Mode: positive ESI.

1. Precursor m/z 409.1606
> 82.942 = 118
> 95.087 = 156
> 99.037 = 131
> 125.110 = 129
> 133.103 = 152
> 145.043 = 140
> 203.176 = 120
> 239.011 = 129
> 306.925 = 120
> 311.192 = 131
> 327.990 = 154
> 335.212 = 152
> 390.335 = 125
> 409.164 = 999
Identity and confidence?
Ion formula probably C22H26NaO6+. This scan alone may not settle the call. Much of the strong signal is not assigned to this ion. Elutes at 5.6 min.

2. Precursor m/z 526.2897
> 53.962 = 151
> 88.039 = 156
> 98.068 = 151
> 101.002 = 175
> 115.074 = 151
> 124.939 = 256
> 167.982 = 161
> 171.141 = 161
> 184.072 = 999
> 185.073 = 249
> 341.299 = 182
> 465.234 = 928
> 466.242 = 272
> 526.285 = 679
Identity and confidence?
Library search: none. Formula: undetermined. Low-mass fragments fit 88.039 C3H6NO2+. Elutes at 7.3 min.

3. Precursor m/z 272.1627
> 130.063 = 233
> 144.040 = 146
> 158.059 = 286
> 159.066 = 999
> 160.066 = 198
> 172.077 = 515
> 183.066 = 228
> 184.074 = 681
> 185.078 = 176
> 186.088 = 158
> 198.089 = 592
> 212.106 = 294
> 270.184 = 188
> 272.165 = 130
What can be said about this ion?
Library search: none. Candidate ion formulas, none certain: C17H22NO2+ 0.46. Elutes at 5.7 min.

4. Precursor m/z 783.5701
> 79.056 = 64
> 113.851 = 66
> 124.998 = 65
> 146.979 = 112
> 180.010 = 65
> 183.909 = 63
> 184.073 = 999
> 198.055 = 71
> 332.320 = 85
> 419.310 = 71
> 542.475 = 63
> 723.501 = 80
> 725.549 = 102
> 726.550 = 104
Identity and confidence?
A weak lead: PC 36:4, C44H80NO8P, [M+H]+. The selected precursor is its M+1 isotope peak. Elutes at 8.1 min.

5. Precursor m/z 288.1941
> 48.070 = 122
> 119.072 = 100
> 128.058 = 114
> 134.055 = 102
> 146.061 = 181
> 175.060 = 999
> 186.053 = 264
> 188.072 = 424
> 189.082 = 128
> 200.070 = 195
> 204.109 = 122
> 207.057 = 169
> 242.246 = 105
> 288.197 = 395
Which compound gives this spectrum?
Ion formula probably C18H26NO2+. Much of the strong signal is not assigned to this ion. Elutes at 8.2 min.

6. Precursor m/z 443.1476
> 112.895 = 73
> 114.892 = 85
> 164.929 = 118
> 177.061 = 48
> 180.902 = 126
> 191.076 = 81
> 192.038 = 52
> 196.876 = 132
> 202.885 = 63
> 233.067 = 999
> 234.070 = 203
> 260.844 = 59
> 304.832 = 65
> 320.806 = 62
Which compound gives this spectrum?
Likely Pyocyanin, C[n+]1c2ccccc2nc2c([O-])cccc21 (C13H10N2O, [2M+Na]+). Another ion of the same compound would help confirm this. Elutes at 0.3 min.
Peak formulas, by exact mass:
  m/z 233.067 C13H10N2NaO+

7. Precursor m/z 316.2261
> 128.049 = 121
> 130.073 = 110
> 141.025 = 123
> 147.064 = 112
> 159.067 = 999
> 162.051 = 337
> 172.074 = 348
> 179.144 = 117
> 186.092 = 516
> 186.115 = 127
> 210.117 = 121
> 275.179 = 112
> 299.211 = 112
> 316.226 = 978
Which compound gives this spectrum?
Ion C20H30NO2+, likely [M+H]+ of C20H29NO2; structure open. Elutes at 7.1 min.
Peak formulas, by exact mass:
  m/z 128.049 C9H6N+
  m/z 172.074 C11H10NO+
  m/z 179.144 C12H19O+
  m/z 186.092 C12H12NO+
  m/z 316.226 C20H30NO2+ precursor

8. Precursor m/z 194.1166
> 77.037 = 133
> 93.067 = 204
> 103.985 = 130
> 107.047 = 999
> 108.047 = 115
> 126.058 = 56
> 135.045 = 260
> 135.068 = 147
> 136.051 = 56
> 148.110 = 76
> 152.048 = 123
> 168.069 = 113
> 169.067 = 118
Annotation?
Ion formula probably C11H16NO2+. The call may need more than this one scan. Much of the strong signal is not assigned to this ion. Elutes at 2.6 min.

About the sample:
Species named by the depositors: Homo sapiens
Mass spectrometer: maXis
Preparation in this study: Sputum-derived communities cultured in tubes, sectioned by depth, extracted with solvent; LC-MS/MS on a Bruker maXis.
Material: sputum culture section
Data set: 3D WinCF Tubes
MassIVE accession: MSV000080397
